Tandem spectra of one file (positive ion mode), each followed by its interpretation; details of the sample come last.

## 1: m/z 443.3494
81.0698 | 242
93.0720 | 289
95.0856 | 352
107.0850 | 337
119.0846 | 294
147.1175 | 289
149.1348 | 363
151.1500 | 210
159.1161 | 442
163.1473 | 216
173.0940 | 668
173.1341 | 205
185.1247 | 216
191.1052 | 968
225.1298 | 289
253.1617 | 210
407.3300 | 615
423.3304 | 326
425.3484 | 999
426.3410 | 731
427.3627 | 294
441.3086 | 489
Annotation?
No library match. Formula: undetermined. Low-mass fragments fit 163.1473 C12H19+, 159.1161 C12H15+, 107.0850 C8H11+, 95.0856 C7H11+, 81.0698 C6H9+. RT = 6.8 min

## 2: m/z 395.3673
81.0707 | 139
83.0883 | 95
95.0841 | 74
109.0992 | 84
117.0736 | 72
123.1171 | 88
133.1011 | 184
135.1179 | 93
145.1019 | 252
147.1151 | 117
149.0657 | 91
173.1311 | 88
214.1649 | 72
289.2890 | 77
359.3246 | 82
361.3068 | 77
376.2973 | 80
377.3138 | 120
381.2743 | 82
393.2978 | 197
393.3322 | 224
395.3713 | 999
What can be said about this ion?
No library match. Formula: undetermined. Low-mass fragments fit 133.1011 C10H13+, 123.1171 C9H15+. RT = 6.8 min

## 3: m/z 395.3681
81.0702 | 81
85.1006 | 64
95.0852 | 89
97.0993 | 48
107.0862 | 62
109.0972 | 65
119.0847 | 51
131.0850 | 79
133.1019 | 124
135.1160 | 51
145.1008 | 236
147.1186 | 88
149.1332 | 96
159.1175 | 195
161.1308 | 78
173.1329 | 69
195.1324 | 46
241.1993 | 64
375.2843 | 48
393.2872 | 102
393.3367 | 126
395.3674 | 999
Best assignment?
Tentative composition C29H47+. RT = 6.9 min

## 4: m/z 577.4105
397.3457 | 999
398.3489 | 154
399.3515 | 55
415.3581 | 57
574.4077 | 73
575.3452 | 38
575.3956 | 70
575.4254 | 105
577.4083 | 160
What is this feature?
Tentative composition C34H57O7+. This scan alone may not settle the call. RT = 6.8 min.
Peak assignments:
  577.4083: precursor
  415.3581: C28H47O2+
  397.3457: C28H45O+
Chance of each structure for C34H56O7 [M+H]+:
  CC1CCC2(CC3CC4C5CCC6CC(OC7OC(CO)C(O)C(O)C7O)CCC6(C)C5CCC4(C)C3C2C)OC1, p=0.10
  CC(C)C(C)CCC(C)C1CCC2C3CC=C4CC(OC5OC(CO)C(O)C(O)C5O)CCC4(C)C3C(=O)CC12C, p=0.09
  something else, p=0.81

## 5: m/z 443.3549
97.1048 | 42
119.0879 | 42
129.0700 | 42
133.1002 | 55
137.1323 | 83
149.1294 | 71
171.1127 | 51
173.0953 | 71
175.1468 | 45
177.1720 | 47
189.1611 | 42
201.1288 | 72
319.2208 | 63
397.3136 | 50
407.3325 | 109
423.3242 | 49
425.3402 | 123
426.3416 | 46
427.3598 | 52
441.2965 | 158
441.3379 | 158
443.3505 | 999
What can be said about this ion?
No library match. Formula: undetermined. Mass differences fit 2 H2O to 407.3325, C2H6O to 397.3136. Low-mass fragments fit 171.1127 C8H15N2O2+, 137.1323 C10H17+, 133.1002 C10H13+, 129.0700 C10H9+. RT = 6.9 min

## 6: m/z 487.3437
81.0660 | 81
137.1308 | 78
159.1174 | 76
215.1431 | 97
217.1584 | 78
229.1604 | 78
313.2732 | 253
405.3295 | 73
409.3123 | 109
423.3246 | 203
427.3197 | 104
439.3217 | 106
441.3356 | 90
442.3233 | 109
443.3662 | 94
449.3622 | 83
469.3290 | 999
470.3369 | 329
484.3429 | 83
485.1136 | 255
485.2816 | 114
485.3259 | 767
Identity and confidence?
Tentative composition C30H47O5+. RT = 6.8 min.
Peak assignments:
  470.3369: C30H46O4+•
  469.3290: C30H45O4+
  441.3356: C29H45O3+
  439.3217: C29H43O3+
  427.3197: C28H43O3+
  423.3246: C29H43O2+
  313.2732: C19H37O3+
  217.1584: C15H21O+
  215.1431: C15H19O+
  159.1174: C12H15+

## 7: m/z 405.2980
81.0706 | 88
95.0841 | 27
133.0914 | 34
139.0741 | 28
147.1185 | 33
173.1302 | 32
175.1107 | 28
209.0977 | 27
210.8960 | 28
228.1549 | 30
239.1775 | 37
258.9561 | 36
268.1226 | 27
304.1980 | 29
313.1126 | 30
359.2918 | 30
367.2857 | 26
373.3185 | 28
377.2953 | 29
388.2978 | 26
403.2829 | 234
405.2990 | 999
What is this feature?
Tentative composition C23H42NaO4+. RT = 6.8 min

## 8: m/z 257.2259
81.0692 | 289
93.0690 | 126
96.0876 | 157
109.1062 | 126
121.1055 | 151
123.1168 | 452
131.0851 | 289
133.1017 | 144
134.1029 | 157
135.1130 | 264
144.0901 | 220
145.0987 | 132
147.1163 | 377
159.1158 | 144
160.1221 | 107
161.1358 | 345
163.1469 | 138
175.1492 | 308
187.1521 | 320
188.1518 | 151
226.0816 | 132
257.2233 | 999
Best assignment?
Tentative composition C19H29+. RT = 6.8 min

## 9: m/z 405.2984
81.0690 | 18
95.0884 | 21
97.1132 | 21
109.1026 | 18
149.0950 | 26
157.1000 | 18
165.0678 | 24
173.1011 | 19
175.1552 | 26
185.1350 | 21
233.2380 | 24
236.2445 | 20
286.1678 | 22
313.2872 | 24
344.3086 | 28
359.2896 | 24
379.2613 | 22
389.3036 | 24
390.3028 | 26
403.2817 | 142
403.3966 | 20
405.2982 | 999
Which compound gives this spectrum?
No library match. Tentative formulas, best first: C25H41O4+ 0.18. Low-mass fragments fit 81.0690 C6H9+. RT = 6.7 min

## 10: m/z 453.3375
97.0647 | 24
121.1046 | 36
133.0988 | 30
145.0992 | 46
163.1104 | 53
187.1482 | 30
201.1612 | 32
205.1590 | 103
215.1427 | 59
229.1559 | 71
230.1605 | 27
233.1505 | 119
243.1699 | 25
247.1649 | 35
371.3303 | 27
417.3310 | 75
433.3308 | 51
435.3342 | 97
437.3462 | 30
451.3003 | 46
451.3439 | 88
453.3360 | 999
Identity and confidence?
Composition C30H45O3+; not identified further. This scan alone may not settle the call. RT = 6.8 min

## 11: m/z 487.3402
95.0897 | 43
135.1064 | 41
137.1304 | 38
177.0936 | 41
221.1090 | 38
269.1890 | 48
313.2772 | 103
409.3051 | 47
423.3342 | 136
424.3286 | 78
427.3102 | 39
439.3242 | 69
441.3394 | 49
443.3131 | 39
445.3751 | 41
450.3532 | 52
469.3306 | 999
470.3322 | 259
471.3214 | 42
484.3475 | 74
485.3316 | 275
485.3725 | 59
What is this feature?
Composition C30H47O5+; not identified further. This scan alone may not settle the call. RT = 6.8 min.
Peak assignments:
  469.3306: C30H45O4+
  269.1890: C19H25O+

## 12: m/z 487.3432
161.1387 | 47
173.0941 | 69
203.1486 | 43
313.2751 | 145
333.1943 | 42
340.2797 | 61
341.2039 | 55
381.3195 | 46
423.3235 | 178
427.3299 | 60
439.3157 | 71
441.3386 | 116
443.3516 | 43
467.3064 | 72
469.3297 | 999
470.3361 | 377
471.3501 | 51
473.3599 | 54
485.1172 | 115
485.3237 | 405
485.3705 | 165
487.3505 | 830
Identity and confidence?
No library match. Tentative formulas, best first: C30H47O5+ 0.76. If C30H47O5+: fragment formulas: 469.3297 C30H45O4+, 443.3516 C29H47O3+, 423.3235 C29H43O2+. Mass differences fit CH2O2 to 441.3386. RT = 6.8 min

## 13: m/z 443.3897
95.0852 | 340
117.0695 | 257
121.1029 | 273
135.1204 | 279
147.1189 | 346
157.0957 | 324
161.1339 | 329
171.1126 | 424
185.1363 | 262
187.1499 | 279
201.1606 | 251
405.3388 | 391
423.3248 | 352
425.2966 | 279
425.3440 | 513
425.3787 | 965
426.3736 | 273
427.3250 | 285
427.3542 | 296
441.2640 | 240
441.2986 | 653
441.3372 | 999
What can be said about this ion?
Tentative composition C30H51O2+. This scan alone may not settle the call. RT = 6.8 min

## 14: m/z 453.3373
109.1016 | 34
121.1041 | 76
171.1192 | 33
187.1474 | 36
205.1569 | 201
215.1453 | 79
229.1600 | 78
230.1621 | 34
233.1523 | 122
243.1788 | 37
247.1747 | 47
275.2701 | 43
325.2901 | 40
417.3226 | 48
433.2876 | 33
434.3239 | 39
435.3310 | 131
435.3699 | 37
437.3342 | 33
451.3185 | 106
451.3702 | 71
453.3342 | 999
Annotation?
Tentative composition C30H45O3+. RT = 6.8 min

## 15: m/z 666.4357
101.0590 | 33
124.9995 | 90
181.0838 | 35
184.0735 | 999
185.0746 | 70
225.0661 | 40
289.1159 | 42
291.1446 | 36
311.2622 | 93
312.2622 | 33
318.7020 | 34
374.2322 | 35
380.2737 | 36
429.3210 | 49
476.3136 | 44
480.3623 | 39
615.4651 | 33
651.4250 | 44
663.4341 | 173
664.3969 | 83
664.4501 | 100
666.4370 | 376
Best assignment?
Tentative composition C33H65NO10P+. RT = 6.8 min.
Peak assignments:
  666.4370: precursor
  476.3136: C24H47NO6P+
  429.3210: C24H45O6+
  184.0735: C5H15NO4P+
  124.9995: C2H6O4P+
